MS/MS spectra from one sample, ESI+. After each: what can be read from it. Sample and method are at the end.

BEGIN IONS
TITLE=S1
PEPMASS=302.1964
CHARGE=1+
81.070 5 C6H9+
84.081 3
102.092 100 C5H12NO+
103.095 6
123.117 27 C9H15+
128.107 4 C7H14NO+
151.039 5 C8H7O3+
302.196 75 C15H28NO5+ precursor
END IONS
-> Tentatively CC1(C)CC(OC(=O)CCC(=O)O)CC(C)(C)N1CCO (C15H27NO5, [M+H]+). Confidence 0.66. Retention 51 s.
Ranked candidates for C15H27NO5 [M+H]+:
  CC1(C)CC(OC(=O)CCC(=O)O)CC(C)(C)N1CCO (66%)
  CC1(C)CC(O)CC(C)(C)N1CCOC(=O)CCC(=O)O (5%)
  CCON1C(C)(C)CC(OC(=O)CCC(=O)O)CC1(C)C (4%)
  CC(O)N1C(C)(C)CC(OC(=O)CCC(=O)O)CC1(C)C (3%)
  not listed (22%)

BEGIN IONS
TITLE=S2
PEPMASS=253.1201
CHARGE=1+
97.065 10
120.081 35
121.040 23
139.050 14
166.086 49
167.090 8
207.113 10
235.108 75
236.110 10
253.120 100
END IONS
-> Low-mass fragments fit 120.081 C8H10N+, 97.065 C6H9O+. Formula: undetermined. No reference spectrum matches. Retention 52 s.

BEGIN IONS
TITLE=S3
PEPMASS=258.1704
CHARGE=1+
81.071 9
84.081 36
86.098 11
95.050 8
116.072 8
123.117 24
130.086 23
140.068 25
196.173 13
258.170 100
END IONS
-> Ion formula probably C13H24NO4+. Retention 53 s.

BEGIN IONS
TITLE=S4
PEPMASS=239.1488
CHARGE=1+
89.060 100 C4H9O2+
90.063 5
133.086 44 C6H13O3+
144.081 4
151.096 4
162.091 5
177.112 6 C8H17O4+ (loss of C2H6O2)
195.123 9 C8H19O5+ (loss of C2H4O)
217.998 3
239.148 10 C10H23O6+ precursor
END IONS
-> Tentatively pentaethylene glycol, OCCOCCOCCOCCOCCO (C10H22O6, [M+H]+). Likely class: Organooxygen compounds. Confidence 0.52. Retention 53 s.
Ranked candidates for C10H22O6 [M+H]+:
  pentaethylene glycol, OCCOCCOCCOCCOCCO (52%)
  not listed (48%)

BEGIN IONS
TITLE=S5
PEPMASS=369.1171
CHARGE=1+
125.097 6 C8H13O+
127.040 7 C6H7O3+
140.069 57
183.099 23 C8H16NaO3+
184.172 7
207.066 15 C11H11O4+
209.081 13 C11H13O4+
252.076 17
265.006 23
369.115 100 C15H22NaO9+ precursor
END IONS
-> Likely formula C15H22O9 ([M+Na]+, ion C15H22NaO9+). A better scan would help confirm this. Confidence 0.73. Retention 53 s.

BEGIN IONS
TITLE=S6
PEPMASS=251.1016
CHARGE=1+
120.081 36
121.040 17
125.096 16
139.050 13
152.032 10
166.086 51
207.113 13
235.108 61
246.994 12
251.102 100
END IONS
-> Mass differences fit CO2 to 207.113. Low-mass fragments fit 139.050 C6H7N2O2+, 125.096 C8H13O+, 120.081 C8H10N+. Tentative formulas, best first: C12H15N2O4+ 0.17. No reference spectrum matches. Retention 53 s.

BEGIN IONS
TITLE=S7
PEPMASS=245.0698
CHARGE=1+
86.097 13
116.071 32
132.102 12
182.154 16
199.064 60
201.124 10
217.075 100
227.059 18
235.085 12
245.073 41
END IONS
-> Likely metal adduct ion. A better scan would help confirm this. Confidence 0.83. Retention 53 s.

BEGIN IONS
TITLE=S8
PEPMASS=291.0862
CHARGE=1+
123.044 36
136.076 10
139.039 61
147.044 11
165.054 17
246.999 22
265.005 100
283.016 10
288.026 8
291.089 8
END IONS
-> Likely epicatechin, Oc1cc(O)c2c(c1)OC(c1ccc(O)c(O)c1)C(O)C2 (C15H14O6, [M+H]+). Retention 54 s.

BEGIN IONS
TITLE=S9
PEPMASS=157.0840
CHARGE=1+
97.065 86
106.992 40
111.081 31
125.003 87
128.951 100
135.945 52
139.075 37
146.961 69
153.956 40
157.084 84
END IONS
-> Ion formula probably C6H14NaO3+. The call may need more than this one scan. Much of the strong signal is not assigned to this ion. Retention 54 s.

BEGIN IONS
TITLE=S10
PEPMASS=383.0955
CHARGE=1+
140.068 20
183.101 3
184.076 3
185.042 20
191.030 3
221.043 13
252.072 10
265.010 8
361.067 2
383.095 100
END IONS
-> Likely COc1cc(C(=O)OC2OC(CO)C(O)C(O)C2O)cc(O)c1OC or a close isomer (C15H20O10, [M+Na]+). Retention 54 s.

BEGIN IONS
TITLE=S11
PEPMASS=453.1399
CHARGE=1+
123.044 54 C7H7O2+
124.049 6
139.039 100 C7H7O3+
140.042 11
140.070 6
147.044 11 C9H7O2+
165.055 21 C9H9O3+
207.069 6
249.160 8
291.086 25 C15H15O6+
END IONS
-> Tentatively Catechin 7-O-glucopyranoside, OCC1OC(Oc2cc(O)c3c(c2)OC(c2ccc(O)c(O)c2)C(O)C3)C(O)C(O)C1O or a related isomer (C21H24O11, [M+H]+). Likely class: Flavonoids. Confidence 0.50. Retention 55 s.
Ranked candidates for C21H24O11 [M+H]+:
  Catechin 7-O-glucopyranoside, OCC1OC(Oc2cc(O)c3c(c2)OC(c2ccc(O)c(O)c2)C(O)C3)C(O)C(O)C1O (50%)
  Catechin-5-O-glucoside, OCC1OC(Oc2cc(O)cc3c2CC(O)C(c2ccc(O)c(O)c2)O3)C(O)C(O)C1O (17%)
  Catechin 4'-O-glucopyranoside, OCC1OC(Oc2ccc(C3Oc4cc(O)cc(O)c4CC3O)cc2O)C(O)C(O)C1O (7%)
  Catechin 3'-glucoside, OCC1OC(Oc2cc(C3Oc4cc(O)cc(O)c4CC3O)ccc2O)C(O)C(O)C1O (5%)
  not listed (21%)

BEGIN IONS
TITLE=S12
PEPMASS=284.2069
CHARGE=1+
89.060 51 C4H9O2+
133.086 45 C6H13O3+
216.990 9
239.149 100 C10H23O6+ (loss of C2H7N)
240.152 12
261.959 10
262.967 18
279.011 12
279.970 23
280.977 8
END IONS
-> Likely formula C12H26O6 ([M+NH4]+, ion C12H30NO6+). Likely class: Organooxygen compounds. A better scan would help confirm this. Confidence 0.86. Retention 56 s.
Ranked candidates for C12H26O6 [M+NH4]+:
  3,6,9,12,15-Pentaoxaheptadecan-1-ol, CCOCCOCCOCCOCCOCCO (49%)
  not listed (51%)

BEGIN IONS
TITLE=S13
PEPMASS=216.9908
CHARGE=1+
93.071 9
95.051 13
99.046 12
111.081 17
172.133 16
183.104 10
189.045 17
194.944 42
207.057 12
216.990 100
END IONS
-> Formula: undetermined. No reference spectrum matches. Retention 56 s.

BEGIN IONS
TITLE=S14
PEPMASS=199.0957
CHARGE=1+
95.050 48 C6H7O+
99.045 19 C5H7O2+
123.044 34 C7H7O2+ (loss of C3H8O2)
138.128 21
139.075 23 C8H11O2+ (loss of C2H4O2)
140.047 100 C7H8O3+•
153.091 17 C9H13O2+ (loss of CH2O2)
155.070 31 C8H11O3+ (loss of C2H4O)
181.086 17 C10H13O3+ (loss of H2O)
199.095 21 C10H15O4+ precursor
END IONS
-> Composition C10H15O4+; not identified further. A better scan would help confirm this. Confidence 0.95. Retention 56 s.

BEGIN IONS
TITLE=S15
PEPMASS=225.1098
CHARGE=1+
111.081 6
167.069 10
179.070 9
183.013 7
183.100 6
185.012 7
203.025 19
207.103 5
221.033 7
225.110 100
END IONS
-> Ion formula probably C10H18NaO4+. A better scan would help confirm this. Retention 56 s.

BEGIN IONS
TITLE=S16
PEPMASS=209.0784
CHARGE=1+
99.045 7 C5H7O2+
107.086 9 C8H11+
109.066 9
121.066 9
149.060 21 C9H9O2+ (loss of H5NaO2)
151.076 13 C9H11O2+ (loss of H3NaO2)
167.070 96 C9H11O3+ (loss of H3NaO)
181.086 8
205.059 7
209.078 100 C9H14NaO4+ precursor
END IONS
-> Likely formula C9H14O4 ([M+Na]+, ion C9H14NaO4+). A better scan would help confirm this. Confidence 0.81. Retention 57 s.

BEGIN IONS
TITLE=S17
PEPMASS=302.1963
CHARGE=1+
81.070 5 C6H9+
84.081 3
102.092 100 C5H12NO+
103.095 6
123.117 28 C9H15+
124.120 3
128.107 4 C7H14NO+
151.039 5 C8H7O3+
302.196 74 C15H28NO5+ precursor
END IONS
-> Tentatively CC1(C)CC(OC(=O)CCC(=O)O)CC(C)(C)N1CCO (C15H27NO5, [M+H]+). Confidence 0.66. Retention 57 s.
Ranked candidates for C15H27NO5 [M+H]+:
  CC1(C)CC(OC(=O)CCC(=O)O)CC(C)(C)N1CCO (66%)
  CC1(C)CC(O)CC(C)(C)N1CCOC(=O)CCC(=O)O (5%)
  CCON1C(C)(C)CC(OC(=O)CCC(=O)O)CC1(C)C (4%)
  CC(O)N1C(C)(C)CC(OC(=O)CCC(=O)O)CC1(C)C (3%)
  not listed (22%)

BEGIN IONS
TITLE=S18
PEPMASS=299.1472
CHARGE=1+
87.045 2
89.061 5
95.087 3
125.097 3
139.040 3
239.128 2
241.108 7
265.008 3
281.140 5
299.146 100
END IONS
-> Formula: undetermined. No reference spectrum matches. Retention 58 s.

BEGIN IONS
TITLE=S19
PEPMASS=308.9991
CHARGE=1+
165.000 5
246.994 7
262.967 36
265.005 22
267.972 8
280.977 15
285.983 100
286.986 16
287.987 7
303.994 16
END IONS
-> Likely iron adduct ion: FeC11H13N2O3S+. Confidence 0.74. Retention 58 s.

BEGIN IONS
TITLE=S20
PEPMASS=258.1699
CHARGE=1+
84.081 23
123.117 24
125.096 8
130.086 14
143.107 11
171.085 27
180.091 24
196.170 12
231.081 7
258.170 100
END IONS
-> Ion formula probably C13H24NO4+. Retention 59 s.

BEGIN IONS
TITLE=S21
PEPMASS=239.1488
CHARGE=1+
89.060 100 C4H9O2+
90.063 5
99.044 4
107.071 4
133.086 46 C6H13O3+
134.089 4
177.112 5 C8H17O4+ (loss of C2H6O2)
195.123 6 C8H19O5+ (loss of C2H4O)
223.044 4
239.148 12 C10H23O6+ precursor
END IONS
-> Tentatively pentaethylene glycol, OCCOCCOCCOCCOCCO (C10H22O6, [M+H]+). Likely class: Organooxygen compounds. Confidence 0.60. Retention 59 s.
Ranked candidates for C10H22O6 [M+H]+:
  pentaethylene glycol, OCCOCCOCCOCCOCCO (60%)
  not listed (40%)

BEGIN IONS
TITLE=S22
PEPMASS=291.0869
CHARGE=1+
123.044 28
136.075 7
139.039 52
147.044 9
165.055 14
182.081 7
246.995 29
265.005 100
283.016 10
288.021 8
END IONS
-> Likely epicatechin, Oc1cc(O)c2c(c1)OC(c1ccc(O)c(O)c1)C(O)C2 (C15H14O6, [M+H]+). Much of the strong signal is not assigned to this ion. Retention 59 s.

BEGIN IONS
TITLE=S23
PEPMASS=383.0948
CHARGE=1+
125.098 4
140.070 5
183.101 3 C10H15O3+
185.042 16 C6H10NaO5+
191.031 3 C8H8NaO4+
221.042 11 C9H10NaO5+
265.006 6
357.101 4
361.067 3
383.094 100 C15H20NaO10+ precursor
END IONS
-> Likely formula C15H20O10 ([M+Na]+, ion C15H20NaO10+). Confidence 0.83. Retention 60 s.

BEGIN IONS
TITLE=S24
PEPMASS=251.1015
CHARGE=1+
107.086 29 C8H11+
120.081 53 C8H10N+
125.096 41 C8H13O+
163.097 16 C7H15O4+ (loss of C3HN2Na)
166.086 86 C9H12NO2+ (loss of CH4NNaO2)
183.099 15 C8H16NaO3+ (loss of C2N2O)
207.113 20
235.108 56
246.994 33
251.102 100 C10H16N2NaO4+ precursor
END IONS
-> Ion formula probably C10H16N2NaO4+. A better scan would help confirm this. Confidence 0.64. Retention 60 s.
Ranked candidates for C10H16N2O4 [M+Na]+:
  3-(3,6-dioxo-5-propan-2-ylpiperazin-2-yl)propanoic acid, CC(C)C1NC(=O)C(CCC(=O)O)NC1=O (20%)
  not listed (80%)

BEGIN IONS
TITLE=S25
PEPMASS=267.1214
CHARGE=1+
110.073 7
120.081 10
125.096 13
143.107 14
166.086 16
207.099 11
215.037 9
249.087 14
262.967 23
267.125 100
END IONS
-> Mass differences fit C2H4O2 to 207.099. Low-mass fragments fit 143.107 C8H15O2+, 125.096 C8H13O+, 120.081 C8H10N+. Formula: undetermined. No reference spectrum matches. Retention 63 s.

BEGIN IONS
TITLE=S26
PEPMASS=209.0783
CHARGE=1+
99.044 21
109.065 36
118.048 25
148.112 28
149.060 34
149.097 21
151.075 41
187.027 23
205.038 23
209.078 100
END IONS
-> Ion formula probably C9H14NaO4+. A better scan would help confirm this. Retention 63 s.

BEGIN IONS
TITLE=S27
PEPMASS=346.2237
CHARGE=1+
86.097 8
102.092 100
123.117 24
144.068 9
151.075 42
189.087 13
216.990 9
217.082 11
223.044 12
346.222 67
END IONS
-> Low-mass fragments fit 123.117 C9H15+, 102.092 C5H12NO+, 86.097 C5H12N+. Tentative formulas, best first: C17H32NO6+ 0.13. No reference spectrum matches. Retention 63 s.

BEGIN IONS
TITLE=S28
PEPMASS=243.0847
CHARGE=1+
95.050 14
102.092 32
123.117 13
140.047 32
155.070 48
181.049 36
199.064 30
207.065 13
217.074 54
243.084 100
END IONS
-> Mass differences fit 2 H2O to 207.065. Low-mass fragments fit 155.070 C8H11O3+, 95.050 C6H7O+. Formula: undetermined. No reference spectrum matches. Retention 65 s.

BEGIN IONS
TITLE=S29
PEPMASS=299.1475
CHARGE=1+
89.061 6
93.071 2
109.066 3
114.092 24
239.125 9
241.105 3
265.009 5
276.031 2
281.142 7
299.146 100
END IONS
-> Ion formula probably C13H24NaO6+. A better scan would help confirm this. Retention 67 s.

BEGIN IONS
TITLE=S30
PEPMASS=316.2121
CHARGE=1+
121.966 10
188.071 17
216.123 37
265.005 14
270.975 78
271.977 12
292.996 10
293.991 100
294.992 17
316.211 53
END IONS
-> Ion formula probably C16H30NO5+. Much of the strong signal is not assigned to this ion. Retention 67 s.

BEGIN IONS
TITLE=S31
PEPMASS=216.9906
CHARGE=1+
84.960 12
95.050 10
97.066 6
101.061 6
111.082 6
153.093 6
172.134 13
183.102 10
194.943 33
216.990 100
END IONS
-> Formula: undetermined. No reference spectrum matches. Retention 68 s.

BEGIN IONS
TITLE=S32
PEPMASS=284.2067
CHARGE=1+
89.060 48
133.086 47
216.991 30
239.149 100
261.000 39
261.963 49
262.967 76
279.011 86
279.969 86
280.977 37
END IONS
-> Likely formula C12H26O6 ([M+NH4]+, ion C12H30NO6+). Much of the strong signal is not assigned to this ion. Retention 68 s.

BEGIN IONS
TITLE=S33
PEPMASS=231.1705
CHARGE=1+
86.097 100 C5H12N+
95.050 23 C6H7O+
97.065 28 C6H9O+
111.081 24 C7H11O+
116.071 23 C5H10NO2+
117.075 17
132.102 80 C6H14NO2+ (loss of C5H9NO)
185.167 18
188.037 18
231.170 83 C11H23N2O3+ precursor
END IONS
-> Likely formula C11H22N2O3 ([M+H]+, ion C11H23N2O3+). Likely class: Carboxylic acids and derivatives. Confidence 0.83. Retention 68 s.
Ranked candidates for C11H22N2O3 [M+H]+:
  2-(5-aminopentanoylamino)-4-methylpentanoic acid, CC(C)CC(NC(=O)CCCCN)C(=O)O (21%)
  Valylleucine, CC(C)CC(NC(=O)C(N)C(C)C)C(=O)O (6%)
  not listed (73%)

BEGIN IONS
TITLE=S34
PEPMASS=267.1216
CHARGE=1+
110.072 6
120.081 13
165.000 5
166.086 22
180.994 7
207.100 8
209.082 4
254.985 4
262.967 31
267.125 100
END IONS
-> Low-mass fragments fit 120.081 C8H10N+, 110.072 C5H8N3+. Formula: undetermined. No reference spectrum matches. Retention 69 s.

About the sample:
Listed for the study as a whole: Homo sapiens, environmental samples
Instrument: Orbitrap (Q-Exactive)
Study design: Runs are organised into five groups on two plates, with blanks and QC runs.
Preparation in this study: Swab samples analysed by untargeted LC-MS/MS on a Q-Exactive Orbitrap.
Material: swab
